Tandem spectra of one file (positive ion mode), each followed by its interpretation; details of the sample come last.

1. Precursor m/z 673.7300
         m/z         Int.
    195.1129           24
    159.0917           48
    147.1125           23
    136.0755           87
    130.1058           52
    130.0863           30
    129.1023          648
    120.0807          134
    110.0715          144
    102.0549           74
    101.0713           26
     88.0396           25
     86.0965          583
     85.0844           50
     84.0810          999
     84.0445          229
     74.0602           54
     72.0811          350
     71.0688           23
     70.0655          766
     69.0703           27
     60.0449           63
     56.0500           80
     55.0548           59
By mass alone: 136.0755 C8H10NO+, 129.1023 C6H13N2O+, 120.0807 C8H10N+, 110.0715 C5H8N3+, 102.0549 C4H8NO2+, 86.0965 C5H12N+, 84.0810 C5H10N+, 84.0445 C4H6NO+, 74.0602 C3H8NO+, 72.0811 C4H10N+, 70.0655 C4H8N+, 60.0449 C2H6NO+, 56.0500 C3H6N+, 55.0548 C4H7+. Commonly read as 86.0965 (leucine or isoleucine immonium), 84.0810 (lysine or pipecolate immonium), 84.0445 (glutamate or glutamine fragment), though other structures fit. tR 209 s.

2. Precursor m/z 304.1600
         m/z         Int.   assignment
    304.1571          999 C14H26NO4S+ (precursor)
    287.1320           48 C14H23O4S+ loss of NH3
    286.1473          406 C14H24NO3S+ loss of H2O
    258.1522          484 C13H24NO2S+ loss of CH2O2
    241.1251           58 C13H21O2S+ loss of CH5NO2
    240.1420          561 C13H22NOS+ loss of CH2O2 + H2O
    223.1154          362 C13H19OS+ loss of CH7NO3
    205.1050           70 C13H17S+ loss of CH9NO4
    200.1648          137 C11H22NO2+
    182.1541          417  C11H20NO+
    165.1282           46   C11H17O+
    163.1125           43   C11H15O+
    159.0820           39
    154.0642           36
    147.1171           39    C11H15+
    145.1004           39    C11H13+
    137.0418           45     C8H9S+
    135.1174           41    C10H15+
    132.0117           43  C4H6NO2S+
    123.0265           65     C7H7S+
    121.1017           60     C9H13+
    119.0863           46     C9H11+
    105.0005           41   C3H5O2S+
     97.0653           33     C6H9O+
     97.0107          238     C5H5S+
     95.9174           34
     95.0855           87     C7H11+
     87.0266           78     C4H7S+
     81.0702          161      C6H9+
     70.0655           40     C4H8N+
     67.0545           51      C5H7+
     58.9956           64     C2H3S+
     56.0498           38     C3H6N+
C14H26NO4S+; most likely C14H25NO4S as [M+H]+. No structure assigned. (p = 0.73). tR 210 s.

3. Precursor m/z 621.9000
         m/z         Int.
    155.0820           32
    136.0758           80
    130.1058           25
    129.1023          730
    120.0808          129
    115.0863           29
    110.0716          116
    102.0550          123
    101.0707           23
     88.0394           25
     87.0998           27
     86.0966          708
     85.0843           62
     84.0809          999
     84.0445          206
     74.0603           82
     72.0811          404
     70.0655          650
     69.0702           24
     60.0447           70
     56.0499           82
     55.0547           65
By mass alone: 136.0758 C8H10NO+, 129.1023 C6H13N2O+, 120.0808 C8H10N+, 110.0716 C5H8N3+, 102.0550 C4H8NO2+, 86.0966 C5H12N+, 84.0809 C5H10N+, 84.0445 C4H6NO+, 74.0603 C3H8NO+, 72.0811 C4H10N+, 70.0655 C4H8N+, 60.0447 C2H6NO+, 56.0499 C3H6N+, 55.0547 C4H7+. Commonly read as 86.0966 (leucine or isoleucine immonium), 84.0809 (lysine or pipecolate immonium), 84.0445 (glutamate or glutamine fragment), though other structures fit. tR 212 s.

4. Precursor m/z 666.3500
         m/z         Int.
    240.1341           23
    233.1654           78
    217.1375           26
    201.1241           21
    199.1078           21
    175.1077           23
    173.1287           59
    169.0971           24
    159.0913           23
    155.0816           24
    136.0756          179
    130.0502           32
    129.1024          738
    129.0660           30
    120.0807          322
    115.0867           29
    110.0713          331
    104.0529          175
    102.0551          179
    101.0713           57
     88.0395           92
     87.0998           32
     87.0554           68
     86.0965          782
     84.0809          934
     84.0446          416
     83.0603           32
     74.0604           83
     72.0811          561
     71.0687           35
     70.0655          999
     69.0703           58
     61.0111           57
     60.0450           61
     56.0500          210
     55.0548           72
By mass alone: 173.1287 C8H17N2O2+, 136.0756 C8H10NO+, 129.1024 C6H13N2O+, 120.0807 C8H10N+, 110.0713 C5H8N3+, 102.0551 C4H8NO2+, 101.0713 C4H9N2O+, 88.0395 C3H6NO2+, 87.0554 C3H7N2O+, 86.0965 C5H12N+, 84.0809 C5H10N+, 84.0446 C4H6NO+, 74.0604 C3H8NO+, 72.0811 C4H10N+, 70.0655 C4H8N+, 69.0703 C5H9+, 60.0450 C2H6NO+, 56.0500 C3H6N+, 55.0548 C4H7+. Commonly read as 136.0756 (tyrosine immonium), 120.0807 (phenylalanine immonium), 110.0713 (histidine immonium), though other structures fit. tR 218 s.

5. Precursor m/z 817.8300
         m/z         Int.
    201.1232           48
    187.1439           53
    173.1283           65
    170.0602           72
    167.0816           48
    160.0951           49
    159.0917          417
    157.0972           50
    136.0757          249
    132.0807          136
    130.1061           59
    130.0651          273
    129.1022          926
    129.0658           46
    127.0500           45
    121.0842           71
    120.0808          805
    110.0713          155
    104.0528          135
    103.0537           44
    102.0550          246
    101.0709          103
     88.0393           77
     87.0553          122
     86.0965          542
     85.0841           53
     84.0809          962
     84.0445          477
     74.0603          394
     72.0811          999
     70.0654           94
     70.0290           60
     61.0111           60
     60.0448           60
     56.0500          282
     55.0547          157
By mass alone: 173.1283 C8H17N2O2+, 159.0917 C10H11N2+, 136.0757 C8H10NO+, 132.0807 C9H10N+, 130.0651 C9H8N+, 129.1022 C6H13N2O+, 120.0808 C8H10N+, 110.0713 C5H8N3+, 102.0550 C4H8NO2+, 101.0709 C4H9N2O+, 88.0393 C3H6NO2+, 87.0553 C3H7N2O+, 86.0965 C5H12N+, 84.0809 C5H10N+, 84.0445 C4H6NO+, 74.0603 C3H8NO+, 72.0811 C4H10N+, 70.0654 C4H8N+, 70.0290 C3H4NO+, 60.0448 C2H6NO+, 56.0500 C3H6N+, 55.0547 C4H7+. Commonly read as 159.0917 (tryptophan immonium), 136.0757 (tyrosine immonium), 130.0651 (indole methylene), though other structures fit. tR 233 s.

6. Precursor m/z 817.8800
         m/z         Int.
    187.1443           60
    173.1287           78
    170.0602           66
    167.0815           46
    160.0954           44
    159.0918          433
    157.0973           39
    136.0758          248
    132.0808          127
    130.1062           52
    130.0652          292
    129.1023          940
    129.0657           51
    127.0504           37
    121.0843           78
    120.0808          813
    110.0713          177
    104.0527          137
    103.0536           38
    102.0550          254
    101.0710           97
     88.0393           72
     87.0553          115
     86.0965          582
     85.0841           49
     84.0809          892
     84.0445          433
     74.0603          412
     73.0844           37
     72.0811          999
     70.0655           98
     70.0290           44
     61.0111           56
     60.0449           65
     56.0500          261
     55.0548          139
By mass alone: 173.1287 C8H17N2O2+, 159.0918 C10H11N2+, 136.0758 C8H10NO+, 132.0808 C9H10N+, 130.0652 C9H8N+, 129.1023 C6H13N2O+, 129.0657 C5H9N2O2+, 120.0808 C8H10N+, 110.0713 C5H8N3+, 102.0550 C4H8NO2+, 101.0710 C4H9N2O+, 88.0393 C3H6NO2+, 87.0553 C3H7N2O+, 86.0965 C5H12N+, 84.0809 C5H10N+, 84.0445 C4H6NO+, 74.0603 C3H8NO+, 72.0811 C4H10N+, 70.0655 C4H8N+, 60.0449 C2H6NO+, 56.0500 C3H6N+, 55.0548 C4H7+. Commonly read as 159.0918 (tryptophan immonium), 136.0758 (tyrosine immonium), 130.0652 (indole methylene), though other structures fit. tR 236 s.

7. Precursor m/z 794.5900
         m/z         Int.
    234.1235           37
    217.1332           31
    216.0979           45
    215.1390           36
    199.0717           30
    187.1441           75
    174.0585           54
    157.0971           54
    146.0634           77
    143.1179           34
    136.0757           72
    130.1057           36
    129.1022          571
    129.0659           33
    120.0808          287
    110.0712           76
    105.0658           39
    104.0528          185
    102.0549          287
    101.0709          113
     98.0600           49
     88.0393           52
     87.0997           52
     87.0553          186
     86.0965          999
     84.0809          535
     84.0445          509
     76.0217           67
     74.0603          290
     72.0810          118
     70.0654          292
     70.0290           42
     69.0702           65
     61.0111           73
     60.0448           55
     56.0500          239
By mass alone: 157.0971 C7H13N2O2+, 136.0757 C8H10NO+, 129.1022 C6H13N2O+, 120.0808 C8H10N+, 110.0712 C5H8N3+, 102.0549 C4H8NO2+, 101.0709 C4H9N2O+, 88.0393 C3H6NO2+, 87.0553 C3H7N2O+, 86.0965 C5H12N+, 84.0809 C5H10N+, 84.0445 C4H6NO+, 74.0603 C3H8NO+, 72.0810 C4H10N+, 70.0654 C4H8N+, 69.0702 C5H9+, 60.0448 C2H6NO+, 56.0500 C3H6N+. Commonly read as 120.0808 (phenylalanine immonium), 86.0965 (leucine or isoleucine immonium), 84.0809 (lysine or pipecolate immonium), though other structures fit. tR 242 s.

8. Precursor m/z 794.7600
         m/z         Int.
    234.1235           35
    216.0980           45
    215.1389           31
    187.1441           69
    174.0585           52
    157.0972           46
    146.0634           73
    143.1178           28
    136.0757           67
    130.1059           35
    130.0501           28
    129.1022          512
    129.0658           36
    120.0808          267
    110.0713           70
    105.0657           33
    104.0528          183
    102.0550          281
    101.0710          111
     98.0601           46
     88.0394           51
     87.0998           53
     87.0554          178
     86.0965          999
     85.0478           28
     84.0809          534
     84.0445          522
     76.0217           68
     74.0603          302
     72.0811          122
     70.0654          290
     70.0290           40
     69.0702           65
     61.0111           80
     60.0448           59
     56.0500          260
By mass alone: 136.0757 C8H10NO+, 129.1022 C6H13N2O+, 120.0808 C8H10N+, 110.0713 C5H8N3+, 102.0550 C4H8NO2+, 101.0710 C4H9N2O+, 88.0394 C3H6NO2+, 87.0554 C3H7N2O+, 86.0965 C5H12N+, 84.0809 C5H10N+, 84.0445 C4H6NO+, 74.0603 C3H8NO+, 72.0811 C4H10N+, 70.0654 C4H8N+, 69.0702 C5H9+, 60.0448 C2H6NO+, 56.0500 C3H6N+. Commonly read as 120.0808 (phenylalanine immonium), 86.0965 (leucine or isoleucine immonium), 84.0809 (lysine or pipecolate immonium), though other structures fit. tR 243 s.

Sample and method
Sample origin: Mus musculus
MS platform: Q Exactive
Method: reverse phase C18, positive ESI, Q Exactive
Material: jejunum
Extract: methanol-water (1:1)
Study: ABX 3D Mouse Plates 1-16
